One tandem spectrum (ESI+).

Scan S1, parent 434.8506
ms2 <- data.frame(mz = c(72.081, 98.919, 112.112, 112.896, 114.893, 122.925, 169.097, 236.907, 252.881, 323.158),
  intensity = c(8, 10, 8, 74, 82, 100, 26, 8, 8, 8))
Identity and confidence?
Small ions: 112.112 C7H14N+, 72.081 C4H10N+. Formula: undetermined. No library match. It comes off at 0.2 min.

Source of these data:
Sample origin: Rattus norvegicus
Acquired on: Q Exactive
Study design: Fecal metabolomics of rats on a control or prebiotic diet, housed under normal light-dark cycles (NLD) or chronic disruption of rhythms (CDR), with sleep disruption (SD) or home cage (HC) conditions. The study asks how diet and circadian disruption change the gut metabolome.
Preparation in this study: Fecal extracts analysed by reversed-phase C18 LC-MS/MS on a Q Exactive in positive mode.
Run details: treatment: control diet; material: feces; setting: chronic disruption of rhythms
Title: ONR Primary - Rat - fecal
Tags: ONR, Stool, metabolomics, sleep, GNPS
